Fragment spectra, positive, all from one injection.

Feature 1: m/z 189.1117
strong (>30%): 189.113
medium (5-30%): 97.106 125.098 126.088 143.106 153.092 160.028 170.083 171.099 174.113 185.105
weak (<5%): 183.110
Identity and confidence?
Likely formula C9H16O4 ([M+H]+, ion C9H17O4+). RT 3.1 min.

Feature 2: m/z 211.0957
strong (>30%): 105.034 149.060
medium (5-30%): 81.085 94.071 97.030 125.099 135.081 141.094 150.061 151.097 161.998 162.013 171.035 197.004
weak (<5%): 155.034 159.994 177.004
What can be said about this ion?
Likely formula C11H14O4 ([M+H]+, ion C11H15O4+). (p = 0.86). RT 3.2 min.
Candidates for C11H14O4 [M+H]+, with the chance of each: 2-(2-Hydroxyethoxy)ethyl benzoate, O=C(OCCOCCO)c1ccccc1, p=0.46 | 2-(methoxymethoxy)ethyl benzoate, COCOCCOC(=O)c1ccccc1, p=0.25 | not listed, p=0.29
Assigned peaks: 97.030: C5H5O2+ (C6H10O2 lost) | 105.034: C7H5O+ (C4H10O3 lost) | 135.081: C9H11O+ (C2H4O3 lost) | 149.060: C9H9O2+ (C2H6O2 lost)

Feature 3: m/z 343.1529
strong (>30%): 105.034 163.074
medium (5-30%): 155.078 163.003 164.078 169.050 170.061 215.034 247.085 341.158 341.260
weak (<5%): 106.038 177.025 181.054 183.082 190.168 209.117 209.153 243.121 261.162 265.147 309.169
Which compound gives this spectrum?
Tentatively Di(propylene glycol) dibenzoate, CC(COCC(C)OC(=O)c1ccccc1)OC(=O)c1ccccc1 (C20H22O5, [M+H]+). Likely class: Benzene and substituted derivatives. (p = 0.52). RT 3.2 min.
Candidates for C20H22O5 [M+H]+, with the chance of each: Di(propylene glycol) dibenzoate, CC(COCC(C)OC(=O)c1ccccc1)OC(=O)c1ccccc1, p=0.52 | 3-(3-benzoyloxypropoxy)propyl benzoate, O=C(OCCCOCCCOC(=O)c1ccccc1)c1ccccc1, p=0.08 | 2-(2-benzoyloxypropoxy)propyl benzoate, CC(COC(=O)c1ccccc1)OCC(C)OC(=O)c1ccccc1, p=0.08 | not listed, p=0.32
Assigned peaks: 105.034: C7H5O+ | 163.074: C10H11O2+ (C10H12O3 lost) | 169.050: C8H9O4+ (C12H14O lost) | 215.034: C12H7O4+ (C8H16O lost) | 243.121: C12H19O5+ (C8H4 lost)

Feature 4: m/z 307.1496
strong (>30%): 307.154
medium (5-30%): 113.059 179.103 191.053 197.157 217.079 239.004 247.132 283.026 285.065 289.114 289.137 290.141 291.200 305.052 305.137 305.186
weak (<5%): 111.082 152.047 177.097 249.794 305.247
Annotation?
Tentative composition C15H24NaO5+. This ion alone may not settle the call. RT 3.2 min.

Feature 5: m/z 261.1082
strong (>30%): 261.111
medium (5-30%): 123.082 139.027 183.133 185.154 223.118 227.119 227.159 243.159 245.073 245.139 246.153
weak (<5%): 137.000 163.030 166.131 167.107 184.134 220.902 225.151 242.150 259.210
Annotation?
Ion formula C13H18NaO4+; adduct and structure open. This ion alone may not settle the call. RT 3.2 min.

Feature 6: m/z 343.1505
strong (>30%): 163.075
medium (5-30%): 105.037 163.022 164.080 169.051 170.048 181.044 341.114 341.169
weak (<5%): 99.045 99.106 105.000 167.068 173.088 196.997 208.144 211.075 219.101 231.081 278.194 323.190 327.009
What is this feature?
Tentatively Di(propylene glycol) dibenzoate, CC(COCC(C)OC(=O)c1ccccc1)OC(=O)c1ccccc1 (C20H22O5, [M+H]+). (p = 0.58). RT 3.2 min.
Candidates for C20H22O5 [M+H]+, with the chance of each: Di(propylene glycol) dibenzoate, CC(COCC(C)OC(=O)c1ccccc1)OC(=O)c1ccccc1, p=0.58 | 2-(2-benzoyloxypropoxy)propyl benzoate, CC(COC(=O)c1ccccc1)OCC(C)OC(=O)c1ccccc1, p=0.07 | 3-(3-benzoyloxypropoxy)propyl benzoate, O=C(OCCCOCCCOC(=O)c1ccccc1)c1ccccc1, p=0.06 | not listed, p=0.29
Assigned peaks: 99.045: C5H7O2+ | 163.075: C10H11O2+ (C10H12O3 lost)

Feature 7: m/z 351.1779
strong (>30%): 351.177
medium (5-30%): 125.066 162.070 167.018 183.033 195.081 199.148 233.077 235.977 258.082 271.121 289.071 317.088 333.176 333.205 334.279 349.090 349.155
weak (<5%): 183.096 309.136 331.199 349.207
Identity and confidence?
Tentative composition C17H28NaO6+. This spectrum alone may not be enough to confirm it. RT 3.2 min.

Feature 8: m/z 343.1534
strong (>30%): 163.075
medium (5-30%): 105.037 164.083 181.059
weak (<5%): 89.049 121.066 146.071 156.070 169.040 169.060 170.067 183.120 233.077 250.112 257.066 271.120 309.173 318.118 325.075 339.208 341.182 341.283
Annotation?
Likely Di(propylene glycol) dibenzoate, CC(COCC(C)OC(=O)c1ccccc1)OC(=O)c1ccccc1 (C20H22O5, [M+H]+). A better scan would help confirm this. (p = 0.75). RT 3.2 min.
Candidates for C20H22O5 [M+H]+, with the chance of each: Di(propylene glycol) dibenzoate, CC(COCC(C)OC(=O)c1ccccc1)OC(=O)c1ccccc1, p=0.75 | 2-(2-benzoyloxypropoxy)propyl benzoate, CC(COC(=O)c1ccccc1)OCC(C)OC(=O)c1ccccc1, p=0.05 | not listed, p=0.20
Assigned peaks: 163.075: C10H11O2+ (piece *CC(C)OC(=O)c1ccccc1)

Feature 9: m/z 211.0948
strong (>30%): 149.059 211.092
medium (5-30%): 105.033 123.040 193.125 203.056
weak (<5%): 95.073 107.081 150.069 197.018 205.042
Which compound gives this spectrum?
Likely 2-(2-Hydroxyethoxy)ethyl benzoate, O=C(OCCOCCO)c1ccccc1 (C11H14O4, [M+H]+). Likely class: Benzene and substituted derivatives. (p = 0.73). RT 3.2 min.
Candidates for C11H14O4 [M+H]+, with the chance of each: 2-(2-Hydroxyethoxy)ethyl benzoate, O=C(OCCOCCO)c1ccccc1, p=0.73 | not listed, p=0.27
Assigned peaks: 105.033: C7H5O+ benzoyl | 149.059: C9H9O2+ (piece *CCOC(=O)c1ccccc1)

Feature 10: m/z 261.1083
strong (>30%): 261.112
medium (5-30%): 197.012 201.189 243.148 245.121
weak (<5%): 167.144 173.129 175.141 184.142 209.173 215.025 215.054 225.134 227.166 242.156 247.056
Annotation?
Tentative composition C13H18NaO4+. This ion alone may not settle the call. RT 3.2 min.

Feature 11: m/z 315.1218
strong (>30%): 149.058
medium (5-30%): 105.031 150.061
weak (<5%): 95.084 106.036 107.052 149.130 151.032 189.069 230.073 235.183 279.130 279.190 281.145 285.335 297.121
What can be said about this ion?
Likely Diethylene glycol dibenzoate, O=C(OCCOCCOC(=O)c1ccccc1)c1ccccc1 (C18H18O5, [M+H]+). A better scan would help confirm this. (p = 0.84). RT 3.2 min.
Candidates for C18H18O5 [M+H]+, with the chance of each: Diethylene glycol dibenzoate, O=C(OCCOCCOC(=O)c1ccccc1)c1ccccc1, p=0.84 | not listed, p=0.16
Assigned peaks: 149.058: C9H9O2+ (piece *CCOC(=O)c1ccccc1)

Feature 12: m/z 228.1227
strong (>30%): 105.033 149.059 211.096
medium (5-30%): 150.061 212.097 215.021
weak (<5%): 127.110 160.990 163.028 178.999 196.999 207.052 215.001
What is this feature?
Likely 2-(2-Hydroxyethoxy)ethyl benzoate, O=C(OCCOCCO)c1ccccc1 (C11H14O4, [M+NH4]+). Likely class: Benzene and substituted derivatives. (p = 0.79). RT 3.3 min.
Candidates for C11H14O4 [M+NH4]+, with the chance of each: 2-(2-Hydroxyethoxy)ethyl benzoate, O=C(OCCOCCO)c1ccccc1, p=0.79 | not listed, p=0.21
Assigned peaks: 105.033: C7H5O+ benzoyl | 149.059: C9H9O2+ (piece *CCOC(=O)c1ccccc1) | 211.096: C11H15O4+ (NH3 lost)

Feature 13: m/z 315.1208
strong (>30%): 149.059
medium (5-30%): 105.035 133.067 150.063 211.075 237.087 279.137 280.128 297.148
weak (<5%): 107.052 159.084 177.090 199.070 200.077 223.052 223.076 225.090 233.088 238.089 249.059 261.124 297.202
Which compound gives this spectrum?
Likely Diethylene glycol dibenzoate, O=C(OCCOCCOC(=O)c1ccccc1)c1ccccc1 (C18H18O5, [M+H]+). A better scan would help confirm this. (p = 0.82). RT 3.3 min.
Candidates for C18H18O5 [M+H]+, with the chance of each: Diethylene glycol dibenzoate, O=C(OCCOCCOC(=O)c1ccccc1)c1ccccc1, p=0.82 | not listed, p=0.18
Assigned peaks: 105.035: C7H5O+ benzoyl | 149.059: C9H9O2+ (piece *CCOC(=O)c1ccccc1) | 211.075: C14H11O2+ (C4H8O3 lost) | 225.090: C15H13O2+ (C3H6O3 lost)

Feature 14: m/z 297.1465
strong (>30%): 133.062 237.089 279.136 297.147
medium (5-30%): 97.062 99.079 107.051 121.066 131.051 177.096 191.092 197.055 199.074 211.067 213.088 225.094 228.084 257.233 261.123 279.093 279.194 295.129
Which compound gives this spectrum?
Tentative composition C19H21O3+. (p = 0.57). RT 3.3 min.
Assigned peaks: 99.079: C6H11O+ (C13H10O2 lost) | 107.051: C7H7O+ (C12H14O2 lost) | 121.066: C8H9O+ (C11H12O2 lost) | 131.051: C9H7O+ (C10H14O2 lost) | 199.074: C13H11O2+ (C6H10O lost) | 237.089: C16H13O2+ (C3H8O lost) | 279.136: C19H19O2+ (H2O lost) | 297.147: C19H21O3+ (precursor)

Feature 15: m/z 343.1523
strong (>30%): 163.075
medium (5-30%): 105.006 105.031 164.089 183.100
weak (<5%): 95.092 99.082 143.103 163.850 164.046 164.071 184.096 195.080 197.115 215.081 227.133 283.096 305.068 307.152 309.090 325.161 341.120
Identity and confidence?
Tentatively Di(propylene glycol) dibenzoate, CC(COCC(C)OC(=O)c1ccccc1)OC(=O)c1ccccc1 (C20H22O5, [M+H]+). (p = 0.60). RT 3.3 min.
Candidates for C20H22O5 [M+H]+, with the chance of each: Di(propylene glycol) dibenzoate, CC(COCC(C)OC(=O)c1ccccc1)OC(=O)c1ccccc1, p=0.60 | 2-(2-benzoyloxypropoxy)propyl benzoate, CC(COC(=O)c1ccccc1)OCC(C)OC(=O)c1ccccc1, p=0.09 | 3-(2-benzoyloxypropoxy)propyl benzoate, CC(COCCCOC(=O)c1ccccc1)OC(=O)c1ccccc1, p=0.04 | not listed, p=0.27
Assigned peaks: 163.075: C10H11O2+ (C10H12O3 lost) | 183.100: C10H15O3+ (C10H8O2 lost)

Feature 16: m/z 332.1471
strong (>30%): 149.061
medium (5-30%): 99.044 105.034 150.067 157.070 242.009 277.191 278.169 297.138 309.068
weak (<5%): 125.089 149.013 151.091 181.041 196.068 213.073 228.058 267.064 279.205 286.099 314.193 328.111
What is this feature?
Likely Diethylene glycol dibenzoate, O=C(OCCOCCOC(=O)c1ccccc1)c1ccccc1 (C18H18O5, [M+NH4]+). A better scan would help confirm this. (p = 0.79). RT 3.4 min.
Candidates for C18H18O5 [M+NH4]+, with the chance of each: Diethylene glycol dibenzoate, O=C(OCCOCCOC(=O)c1ccccc1)c1ccccc1, p=0.79 | not listed, p=0.21
Assigned peaks: 99.044: C5H7O2+ | 105.034: C7H5O+ benzoyl | 149.061: C9H9O2+ (piece *CCOC(=O)c1ccccc1)

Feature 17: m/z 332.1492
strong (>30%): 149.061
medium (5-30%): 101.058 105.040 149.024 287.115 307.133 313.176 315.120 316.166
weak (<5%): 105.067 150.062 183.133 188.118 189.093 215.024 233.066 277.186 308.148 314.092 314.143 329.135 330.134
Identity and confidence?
Tentative composition C18H22NO5+. (p = 0.64). RT 3.4 min.
Assigned peaks: 101.058: C5H9O2+ | 149.024: C8H5O3+ (C10H17NO2 lost) | 149.061: C9H9O2+ (C9H13NO3 lost) | 315.120: C18H19O5+ (NH3 lost)

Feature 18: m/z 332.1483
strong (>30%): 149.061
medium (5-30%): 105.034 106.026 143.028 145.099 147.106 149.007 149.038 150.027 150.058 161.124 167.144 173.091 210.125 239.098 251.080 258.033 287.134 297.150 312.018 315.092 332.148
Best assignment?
Tentative composition C18H22NO5+. (p = 0.58). RT 3.4 min.
Assigned peaks: 105.034: C7H5O+ | 149.061: C9H9O2+ (C9H13NO3 lost) | 332.148: C18H22NO5+ (precursor)

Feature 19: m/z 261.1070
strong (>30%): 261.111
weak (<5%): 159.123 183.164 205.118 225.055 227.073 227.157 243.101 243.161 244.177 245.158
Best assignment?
Tentative composition C13H18NaO4+. This ion alone may not settle the call. RT 3.5 min.

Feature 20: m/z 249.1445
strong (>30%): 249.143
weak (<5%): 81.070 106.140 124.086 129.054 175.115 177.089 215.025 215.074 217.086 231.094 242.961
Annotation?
Tentative composition C13H22NaO3+. This ion alone may not settle the call. RT 3.5 min.

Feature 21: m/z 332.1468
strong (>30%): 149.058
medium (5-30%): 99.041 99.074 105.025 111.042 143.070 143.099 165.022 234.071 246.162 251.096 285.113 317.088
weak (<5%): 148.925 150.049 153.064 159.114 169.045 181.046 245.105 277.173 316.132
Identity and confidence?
Tentative composition C18H22NO5+. A better scan would help confirm this. (p = 0.82). RT 3.5 min.
Assigned peaks: 143.070: C7H11O3+ (C11H11NO2 lost) | 149.058: C9H9O2+ (C9H13NO3 lost) | 285.113: C17H17O4+ (CH5NO lost)

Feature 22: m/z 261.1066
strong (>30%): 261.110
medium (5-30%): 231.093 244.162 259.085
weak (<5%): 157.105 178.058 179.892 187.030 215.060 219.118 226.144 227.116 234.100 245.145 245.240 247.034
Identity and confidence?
Tentative composition C13H18NaO4+. This ion alone may not settle the call. RT 3.5 min.

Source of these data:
Source given for the study: environmental samples
MS platform: maXis
Setting: temperate forest facility
Method: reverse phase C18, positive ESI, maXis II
Treatment: cadaver decomposition
Material: soil swab near human cadaver
Data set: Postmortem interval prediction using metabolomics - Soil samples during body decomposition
